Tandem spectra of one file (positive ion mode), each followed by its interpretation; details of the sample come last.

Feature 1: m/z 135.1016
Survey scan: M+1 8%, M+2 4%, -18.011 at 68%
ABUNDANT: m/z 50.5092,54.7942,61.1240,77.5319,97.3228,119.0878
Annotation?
Ion formula probably C6H15O3+. Another ion of the same compound would help confirm this. Much of the strong signal is not assigned to this ion. Observed at 40 s. Energy setting: 35.

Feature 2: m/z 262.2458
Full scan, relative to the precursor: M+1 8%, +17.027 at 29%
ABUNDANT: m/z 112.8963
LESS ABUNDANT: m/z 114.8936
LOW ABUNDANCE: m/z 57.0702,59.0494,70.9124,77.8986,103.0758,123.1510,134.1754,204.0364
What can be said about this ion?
The ion is C15H33O3+. What was isolated is the M+1 isotope of that ion. Observed at 40 s. Energy setting: 35.

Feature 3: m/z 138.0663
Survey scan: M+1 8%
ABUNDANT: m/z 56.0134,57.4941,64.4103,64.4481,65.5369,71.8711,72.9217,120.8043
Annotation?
The ion is C6H8N3O+. This scan alone may not settle the call. Much of the strong signal is not assigned to this ion. Observed at 41 s. Energy setting: 35.

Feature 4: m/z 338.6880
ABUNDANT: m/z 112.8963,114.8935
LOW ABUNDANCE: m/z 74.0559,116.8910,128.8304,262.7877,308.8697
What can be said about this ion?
Likely inorganic or metal-containing ion. This scan alone may not settle the call. Confidence 0.78. Observed at 41 s. Energy setting: 35.

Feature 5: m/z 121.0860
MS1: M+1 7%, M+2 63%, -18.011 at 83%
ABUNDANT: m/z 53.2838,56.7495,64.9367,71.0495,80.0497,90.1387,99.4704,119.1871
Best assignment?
Likely formula C5H12O3 ([M+H]+, ion C5H13O3+). Much of the strong signal is not assigned to this ion. Observed at 41 s. Energy setting: 35.

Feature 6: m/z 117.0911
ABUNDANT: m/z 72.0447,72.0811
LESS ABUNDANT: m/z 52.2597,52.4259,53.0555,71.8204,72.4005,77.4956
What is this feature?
Likely formula C6H12O2 ([M+H]+, ion C6H13O2+). Much of the strong signal is not assigned to this ion. Observed at 42 s. Energy setting: 35.

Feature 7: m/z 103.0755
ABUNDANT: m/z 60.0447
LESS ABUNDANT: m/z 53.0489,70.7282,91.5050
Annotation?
Likely formula C5H10O2 ([M+H]+, ion C5H11O2+). Much of the strong signal is not assigned to this ion. Observed at 43 s. Energy setting: 35.

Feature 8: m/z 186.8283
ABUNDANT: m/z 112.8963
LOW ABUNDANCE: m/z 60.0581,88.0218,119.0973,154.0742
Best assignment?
Likely inorganic or metal-containing ion. This scan alone may not settle the call. Confidence 0.78. Observed at 43 s. Energy setting: 35.

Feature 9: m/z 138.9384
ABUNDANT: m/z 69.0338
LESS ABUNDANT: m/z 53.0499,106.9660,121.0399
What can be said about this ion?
Ion formula probably C4HClNaS+. Much of the strong signal is not assigned to this ion. The spectrum may be mixed. Observed at 43 s. Energy setting: 35.

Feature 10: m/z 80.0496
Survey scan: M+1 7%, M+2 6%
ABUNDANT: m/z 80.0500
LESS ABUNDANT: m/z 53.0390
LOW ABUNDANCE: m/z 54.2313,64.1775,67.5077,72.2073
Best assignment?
The ion is C5H6N+. This scan alone may not settle the call. Confidence 0.98. Observed at 44 s. Energy setting: 35.
Fragment ions: m/z 53.0390 C4H5+; m/z 80.0500 C5H6N+ precursor

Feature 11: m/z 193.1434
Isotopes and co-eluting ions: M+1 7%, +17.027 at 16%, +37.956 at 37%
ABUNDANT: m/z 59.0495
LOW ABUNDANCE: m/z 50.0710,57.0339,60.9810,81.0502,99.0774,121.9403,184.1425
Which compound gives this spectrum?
[M+H]+ of C9H20O4; best candidate, uncertain: 2-[2-(2-hydroxypropoxy)propoxy]propan-1-ol, CC(O)COC(C)COC(C)CO. Class: Organooxygen compounds. Confidence 0.57. Observed at 45 s. Energy setting: 35.
Chance of each structure for C9H20O4 [M+H]+: 2-[2-(2-hydroxypropoxy)propoxy]propan-1-ol, CC(O)COC(C)COC(C)CO (0.57); 2-[1-(2-hydroxypropoxy)propan-2-yloxy]propan-1-ol, CC(O)COCC(C)OC(C)CO (0.04); other (0.39)
Fragment ions: m/z 57.0339 C3H5O+; m/z 59.0495 C3H7O+

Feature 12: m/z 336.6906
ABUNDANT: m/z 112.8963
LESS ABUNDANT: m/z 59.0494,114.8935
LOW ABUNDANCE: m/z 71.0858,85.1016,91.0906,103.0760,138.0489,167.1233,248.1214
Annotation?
Likely inorganic or metal-containing ion. Confidence 0.80. Observed at 45 s. Energy setting: 35.

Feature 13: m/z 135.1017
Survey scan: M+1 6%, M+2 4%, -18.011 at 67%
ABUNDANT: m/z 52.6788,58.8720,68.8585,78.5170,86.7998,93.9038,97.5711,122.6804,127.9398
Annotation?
The ion is C6H15O3+. This scan alone may not settle the call. Much of the strong signal is not assigned to this ion. Observed at 46 s. Energy setting: 35.

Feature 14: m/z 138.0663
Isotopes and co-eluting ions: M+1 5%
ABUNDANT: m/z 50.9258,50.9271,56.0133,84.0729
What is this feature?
Likely formula C6H7N3O ([M+H]+, ion C6H8N3O+). Much of the strong signal is not assigned to this ion. Observed at 46 s. Energy setting: 35.

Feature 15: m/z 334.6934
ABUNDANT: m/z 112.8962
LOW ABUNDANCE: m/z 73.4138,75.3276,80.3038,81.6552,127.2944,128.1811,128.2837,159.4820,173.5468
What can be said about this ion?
Likely inorganic or metal-containing ion. This scan alone may not settle the call. Confidence 0.78. Observed at 46 s. Energy setting: 35.

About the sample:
Organism or sample type: Vibrio cholerae
Instrument: Thermo Fusion Orbitrap
Strain: N16961 background
Method: hilic pos
Material: bacterial cells
This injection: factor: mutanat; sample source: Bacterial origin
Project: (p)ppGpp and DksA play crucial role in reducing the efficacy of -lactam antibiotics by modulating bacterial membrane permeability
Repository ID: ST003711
